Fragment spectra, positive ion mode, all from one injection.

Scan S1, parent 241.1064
241.1060;100% C12H17O5+ precursor
223.1312;4%
209.0802;21% C11H13O4+ (loss of CH4O)
200.1171;11%
199.1154;67%
198.1120;15%
191.0696;4% C11H11O3+ (loss of CH6O2)
183.0648;12% C9H11O4+ (loss of C3H6O)
182.0888;4%
181.1221;3%
181.0856;3% C10H13O3+ (loss of C2H4O2)
181.0492;4% C9H9O4+ (loss of C3H8O)
169.0491;5% C8H9O4+ (loss of C4H8O)
167.0698;4% C9H11O3+ (loss of C3H6O2)
167.0334;20% C8H7O4+ (loss of C4H10O)
165.0542;13% C9H9O3+ (loss of C3H8O2)
155.0699;12% C8H11O3+ (loss of C4H6O2)
154.0940;6%
153.0908;4% C9H13O2+ (loss of C3H4O3)
153.0542;4% C8H9O3+ (loss of C4H8O2)
141.0542;9% C7H9O3+ (loss of C5H8O2)
139.1113;2%
139.0750;4% C8H11O2+ (loss of C4H6O3)
139.0390;3% C7H7O3+ (loss of C5H10O2)
137.0230;4% C7H5O3+ (loss of C5H12O2)
125.0594;3% C7H9O2+ (loss of C5H8O3)
125.0230;6% C6H5O3+ (loss of C6H12O2)
123.0437;24% C7H7O2+ (loss of C5H10O3)
109.0646;2%
99.0438;3% C5H7O2+ (loss of C7H10O3)
95.0853;3%
95.0489;3% C6H7O+ (loss of C6H10O4)
89.0594;4% C4H9O2+ (loss of C8H8O3)
69.0341;3% C4H5O+ (loss of C8H12O4)
59.0499;27% C3H7O+ (loss of C9H10O4)
57.0706;7% C4H9+ (loss of C8H8O5)
Call: Best ion formula, uncertain: C12H17O5+. Estimated probability 0.59. Elutes at 330 s.

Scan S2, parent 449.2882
449.2944;7%
432.2812;5%
431.2774;31% C26H39O5+ (loss of H2O)
413.2666;8% C26H37O4+ (loss of 2 H2O)
395.2556;3%
373.2358;12% C23H33O4+ (loss of C3H8O2)
301.2153;9% C20H29O2+ (loss of C6H12O4)
290.1827;4%
289.1791;37% C18H25O3+ (loss of C8H16O3)
288.2003;3%
287.1932;2%
272.1721;12%
271.1686;100% C18H23O2+ (loss of C8H18O4)
253.1581;16%
235.1479;6% C18H19+
211.1477;7% C16H19+
195.1163;3%
189.1633;6% C14H21+
177.0905;3%
173.1321;3%
171.1162;3%
147.1165;3%
145.1008;11% C11H13+
143.0852;5% C11H11+
133.1008;2%
125.0959;3%
121.1009;3%
119.0852;4%
113.0594;13% C6H9O2+
107.0852;3%
100.1119;3%
95.0842;3%
95.0479;4%
85.0636;14% C5H9O+
81.0687;3%
67.0533;4% C5H7+
Call: Likely formula C26H40O6 ([M+H]+, ion C26H41O6+). Estimated probability 0.82. Elutes at 326 s.

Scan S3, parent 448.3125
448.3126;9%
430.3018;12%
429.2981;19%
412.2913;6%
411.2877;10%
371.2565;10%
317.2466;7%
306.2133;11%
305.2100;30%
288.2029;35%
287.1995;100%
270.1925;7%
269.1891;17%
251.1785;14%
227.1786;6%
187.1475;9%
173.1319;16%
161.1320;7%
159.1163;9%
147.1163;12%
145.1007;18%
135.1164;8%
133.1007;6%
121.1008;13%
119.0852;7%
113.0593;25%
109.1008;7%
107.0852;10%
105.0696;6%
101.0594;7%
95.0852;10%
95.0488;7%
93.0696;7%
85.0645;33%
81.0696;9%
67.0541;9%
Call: Ion formula C27H43O5+; adduct and structure open. What was isolated is the M+1 isotope of that ion. Estimated probability 0.95. Elutes at 328 s.

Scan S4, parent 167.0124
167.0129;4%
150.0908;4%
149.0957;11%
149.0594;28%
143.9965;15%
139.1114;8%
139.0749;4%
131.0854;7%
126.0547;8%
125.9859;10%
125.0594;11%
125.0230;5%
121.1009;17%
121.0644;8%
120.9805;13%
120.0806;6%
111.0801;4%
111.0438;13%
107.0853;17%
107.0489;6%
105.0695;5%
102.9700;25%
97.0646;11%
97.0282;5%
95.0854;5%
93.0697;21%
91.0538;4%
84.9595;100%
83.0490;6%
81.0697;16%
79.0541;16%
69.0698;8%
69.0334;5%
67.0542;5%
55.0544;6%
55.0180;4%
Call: Likely inorganic or metal-containing ion. This scan alone may not settle the call. Estimated probability 0.78. Elutes at 326 s.

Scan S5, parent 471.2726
471.2702;44% C28H39O6+ precursor
453.2596;18%
350.0332;18%
317.1718;26%
316.6692;90%
281.1523;20% C19H21O2+ (loss of C9H18O4)
225.1271;19% C16H17O+
213.1263;22% C15H17O+
195.1174;17%
171.1165;18% C13H15+
169.1002;16% C13H13+
165.1273;19% C11H17O+
157.1005;19% C12H13+
155.1063;23% C9H15O2+
147.1161;23% C11H15+
145.1010;21% C11H13+
137.0958;27% C9H13O+
133.1008;23% C10H13+
127.0750;100% C7H11O2+
125.0959;23% C8H13O+
123.1162;19% C9H15+
123.0805;18% C8H11O+
121.1009;35% C9H13+
111.0801;30% C7H11O+
109.1009;56% C8H13+
109.0645;55% C7H9O+
107.0852;32% C8H11+
105.0698;17% C8H9+
99.0802;31% C6H11O+
97.0646;21% C6H9O+
95.0853;47% C7H11+
93.0697;21% C7H9+
83.0853;41% C6H11+
81.0697;53% C6H9+
69.0697;27% C5H9+
55.0543;18% C4H7+
Call: [M+H]+ of C28H38O6; best candidate, uncertain: CC1=C(C)C(=O)OC(C(C)C2CCC3C4CC5OC56C(O)C5CC(=O)C6(CO5)C4CCC23C)C1. Class: Steroids and steroid derivatives. Estimated probability 0.63. Elutes at 331 s.
Ranked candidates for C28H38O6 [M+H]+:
CC1=C(C)C(=O)OC(C(C)C2CCC3C4CC5OC56C(O)C5CC(=O)C6(CO5)C4CCC23C)C1: 0.63
none of these: 0.37

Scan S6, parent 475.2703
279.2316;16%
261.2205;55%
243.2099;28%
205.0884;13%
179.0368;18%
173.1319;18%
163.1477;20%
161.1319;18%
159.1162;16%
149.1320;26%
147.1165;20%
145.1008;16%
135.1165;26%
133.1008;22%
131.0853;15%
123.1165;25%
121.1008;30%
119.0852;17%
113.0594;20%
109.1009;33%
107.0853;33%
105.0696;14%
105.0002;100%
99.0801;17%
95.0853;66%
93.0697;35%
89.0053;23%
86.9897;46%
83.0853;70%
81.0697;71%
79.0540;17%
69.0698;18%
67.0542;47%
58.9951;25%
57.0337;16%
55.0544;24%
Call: Formula candidates: C24H43O7S+, score 0.67. If right, neutral C24H42O7S, [M+H]+. Assuming C24H43O7S+: assigned ions: 279.2316 C18H31O2+, 261.2205 C18H29O+, 243.2099 C18H27+, 205.0884 C9H17O3S+, 179.0368 C6H11O4S+, 173.1319 C13H17+, 163.1477 C12H19+, 161.1319 C12H17+, 159.1162 C12H15+, 149.1320 C11H17+, 147.1165 C11H15+, 145.1008 C11H13+, 135.1165 C10H15+, 133.1008 C10H13+, 131.0853 C10H11+, 123.1165 C9H15+, 121.1008 C9H13+, 119.0852 C9H11+, 113.0594 C6H9O2+, 109.1009 C8H13+, 107.0853 C8H11+, 105.0696 C8H9+, 105.0002 C3H5O2S+, 99.0801 C6H11O+, 95.0853 C7H11+, 93.0697 C7H9+, 89.0053 C3H5OS+, 86.9897 C3H3OS+, 83.0853 C6H11+, 81.0697 C6H9+, 79.0540 C6H7+, 69.0698 C5H9+, 67.0542 C5H7+, 58.9951 C2H3S+, 57.0337 C3H5O+, 55.0544 C4H7+. Elutes at 320 s.

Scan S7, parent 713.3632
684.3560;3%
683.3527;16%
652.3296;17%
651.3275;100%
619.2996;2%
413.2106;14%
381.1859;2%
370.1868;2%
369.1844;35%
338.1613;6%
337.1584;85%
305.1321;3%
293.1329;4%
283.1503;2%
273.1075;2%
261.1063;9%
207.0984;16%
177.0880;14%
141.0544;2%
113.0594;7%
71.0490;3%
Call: Neutral losses: CH2O to 683.3527. Fragments with one fitting formula: 113.0594 C6H9O2+. Elutes at 319 s.

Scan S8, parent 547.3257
529.3131;23% C31H45O7+ (loss of H2O)
519.1282;23%
511.3040;23% C31H43O6+ (loss of 2 H2O)
501.1164;36%
497.2875;27% C30H41O6+ (loss of CH6O2)
487.1033;23%
483.3107;23% C30H43O5+ (loss of CH2O2 + H2O)
479.2773;23% C30H39O5+ (loss of CH8O3)
469.2934;78% C29H41O5+ (loss of C2H6O3)
451.2832;100% C29H39O4+ (loss of C2H8O4)
433.2730;36% C29H37O3+ (loss of C2H10O5)
423.2911;42%
415.2601;20%
405.2817;28%
377.0651;29%
345.2049;85% C21H29O4+
329.2107;42% C21H29O3+
327.1949;47% C21H27O3+
311.1993;42% C21H27O2+
309.1840;27% C21H25O2+
271.1682;23% C18H23O2+
219.1367;21% C14H19O2+
209.0803;58% C11H13O4+
177.0891;26%
167.0700;25% C9H11O3+
147.1164;56% C11H15+
145.1009;24% C11H13+
143.0850;20% C11H11+
133.1008;26% C10H13+
125.0958;32% C8H13O+
121.1008;22% C9H13+
119.0851;22% C9H11+
107.0854;30% C8H11+
95.0853;49% C7H11+
93.0697;29% C7H9+
81.0697;28% C6H9+
Call: Best ion formula, uncertain: C31H47O8+. Estimated probability 0.83. Elutes at 319 s.

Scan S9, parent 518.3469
475.2258;15%
474.2239;74%
457.2157;4%
456.2124;17%
430.1972;6%
428.2189;7%
387.1437;5%
383.1692;9%
365.1595;6%
348.2239;9%
347.2206;100% C21H31O4+ (loss of C9H17NO2)
329.2097;6% C21H29O3+ (loss of C9H19NO3)
328.1164;6%
259.1314;4%
240.0973;4%
231.1372;4%
219.1374;14% C14H19O2+
217.1215;8% C14H17O2+
191.1061;4% C12H15O2+
189.1268;4%
189.0906;8% C12H13O2+
161.0951;4%
145.1007;5% C11H13+
129.0907;22% C7H13O2+
125.0958;8% C8H13O+
123.1166;4% C9H15+
121.1010;4%
111.0802;28% C7H11O+
109.1010;4%
107.0853;4% C8H11+
95.0855;5% C7H11+
83.0853;23% C6H11+
81.0696;7% C6H9+
71.0854;4% C5H11+
71.0490;54% C4H7O+
69.0698;4% C5H9+
Call: Best ion formula, uncertain: C30H48NO6+. Estimated probability 0.59. Elutes at 327 s.

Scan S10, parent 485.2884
485.2905;27% C29H41O6+ precursor
441.2987;6% C28H41O4+ (loss of CO2)
346.2448;13%
345.2413;90% C22H33O3+ (loss of C7H8O3)
343.2261;4% C22H31O3+ (loss of C7H10O3)
327.2306;4%
315.1946;14% C20H27O3+ (loss of C9H14O3)
299.2356;4% C21H31O+ (loss of C8H10O5)
297.1848;3%
277.0672;3%
215.1789;4%
187.1478;7% C14H19+
185.1323;3%
173.1319;2%
159.1164;3%
147.1165;4% C11H15+
145.1008;5% C11H13+
141.0543;36% C7H9O3+
135.1165;2%
127.0751;4% C7H11O2+
121.1010;5% C9H13+
119.0852;2%
114.0629;4%
113.0594;100% C6H9O2+
109.1010;3%
109.0645;4%
107.0853;3%
101.0595;2%
97.0646;53% C6H9O+
95.0854;4%
95.0489;8% C6H7O+
93.0697;3%
81.0697;4%
71.0490;44% C4H7O+
69.0698;3%
67.0542;6% C5H7+
Call: Best ion formula, uncertain: C29H41O6+. This scan alone may not settle the call. Estimated probability 0.72. Elutes at 320 s.

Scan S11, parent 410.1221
410.1221;12% C22H20NO7+ precursor
351.0853;6% C20H15O6+ (loss of C2H5NO)
325.0526;12%
324.0492;100% C17H10NO6+ (loss of C5H10O)
299.0542;8% C16H11O6+ (loss of C6H9NO)
71.0490;4%
Call: Likely formula C22H19NO7 ([M+H]+, ion C22H20NO7+). This scan alone may not settle the call. Estimated probability 0.81. Elutes at 332 s.

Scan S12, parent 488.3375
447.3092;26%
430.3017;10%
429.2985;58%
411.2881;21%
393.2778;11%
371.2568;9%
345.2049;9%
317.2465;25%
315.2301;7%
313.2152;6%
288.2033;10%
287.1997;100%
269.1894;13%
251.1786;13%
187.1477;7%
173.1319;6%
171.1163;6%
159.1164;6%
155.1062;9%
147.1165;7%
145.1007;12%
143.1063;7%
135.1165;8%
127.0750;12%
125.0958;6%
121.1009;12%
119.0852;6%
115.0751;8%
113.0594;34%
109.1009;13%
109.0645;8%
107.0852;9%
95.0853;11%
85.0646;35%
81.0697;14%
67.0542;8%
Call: Fragments with one fitting formula: 173.1319 C13H17+, 171.1163 C13H15+, 159.1164 C12H15+, 155.1062 C9H15O2+, 147.1165 C11H15+, 145.1007 C11H13+, 143.1063 C8H15O2+, 135.1165 C10H15+, 127.0750 C7H11O2+, 125.0958 C8H13O+, 121.1009 C9H13+, 119.0852 C9H11+, 115.0751 C6H11O2+, 113.0594 C6H9O2+, 109.1009 C8H13+, 109.0645 C7H9O+, 107.0852 C8H11+, 95.0853 C7H11+, 85.0646 C5H9O+, 81.0697 C6H9+, 67.0542 C5H7+. Formula candidates: C29H46NO5+, score 0.28. Elutes at 330 s.

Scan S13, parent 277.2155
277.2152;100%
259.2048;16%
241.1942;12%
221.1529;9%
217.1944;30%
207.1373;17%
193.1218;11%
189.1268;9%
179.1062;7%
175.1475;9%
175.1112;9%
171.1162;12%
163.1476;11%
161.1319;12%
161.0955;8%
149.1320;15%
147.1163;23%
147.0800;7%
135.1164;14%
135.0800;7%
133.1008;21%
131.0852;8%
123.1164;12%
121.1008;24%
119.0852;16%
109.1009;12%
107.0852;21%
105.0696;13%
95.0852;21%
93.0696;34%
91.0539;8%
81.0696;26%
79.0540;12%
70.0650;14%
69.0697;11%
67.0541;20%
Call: Neutral losses: H2O to 259.2048, 2 H2O to 241.1942, C4H8 to 221.1529, C2H4O2 to 217.1944. Fragments with one fitting formula: 163.1476 C12H19+, 161.1319 C12H17+, 149.1320 C11H17+, 147.1163 C11H15+, 135.1164 C10H15+, 135.0800 C9H11O+, 133.1008 C10H13+, 131.0852 C10H11+, 123.1164 C9H15+, 121.1008 C9H13+, 119.0852 C9H11+, 109.1009 C8H13+, 107.0852 C8H11+, 105.0696 C8H9+, 95.0852 C7H11+, 93.0696 C7H9+, 91.0539 C7H7+, 81.0696 C6H9+, 79.0540 C6H7+, 70.0650 C4H8N+, 69.0697 C5H9+, 67.0541 C5H7+. Elutes at 324 s.

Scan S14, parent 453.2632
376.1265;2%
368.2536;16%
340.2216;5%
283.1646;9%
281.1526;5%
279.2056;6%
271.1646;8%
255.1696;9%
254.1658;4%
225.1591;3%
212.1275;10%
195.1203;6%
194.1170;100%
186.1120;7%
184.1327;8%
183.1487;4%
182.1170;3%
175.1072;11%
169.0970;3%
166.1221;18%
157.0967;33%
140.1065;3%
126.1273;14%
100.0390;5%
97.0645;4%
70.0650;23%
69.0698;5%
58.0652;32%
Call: Fragments with one fitting formula: 166.1221 C10H16NO+, 157.0967 C7H13N2O2+, 126.1273 C8H16N+, 70.0650 C4H8N+, 69.0698 C5H9+, 58.0652 C3H8N+. Elutes at 331 s.

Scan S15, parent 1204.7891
595.3867;11%
594.3837;100%
482.3030;3%
481.2999;30%
467.2844;14%
454.3087;3%
453.3055;33%
439.2898;14%
368.2534;5%
354.2374;3%
340.2216;6% C17H30N3O4+
283.1642;2%
271.1644;7% C13H23N2O4+
212.1274;4% C11H18NO3+
199.1434;5% C10H19N2O2+
194.1170;32% C11H16NO2+
175.1072;5% C7H15N2O3+
157.0966;13% C7H13N2O2+
114.0546;24% C5H8NO2+
86.0961;3%
86.0597;6% C4H8NO+
Call: Likely formula C30H51N5O7 ([2M+NH4]+, ion C60H106N11O14+). Another ion of the same compound would help confirm this. Estimated probability 0.73. Elutes at 331 s.

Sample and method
Species: Alternaria
Mass spectrometer: Q Exactive
Preparation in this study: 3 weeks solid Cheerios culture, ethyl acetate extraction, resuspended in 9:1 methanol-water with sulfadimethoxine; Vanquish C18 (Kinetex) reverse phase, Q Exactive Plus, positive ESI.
Extract: ethyl acetate
Time: 3 weeks
Material: fungal culture extract
Method: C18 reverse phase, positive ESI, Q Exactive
Study: Chemical and Genetic Fungal Diversity
Keywords: LCMS, ALTERNARIA
Repository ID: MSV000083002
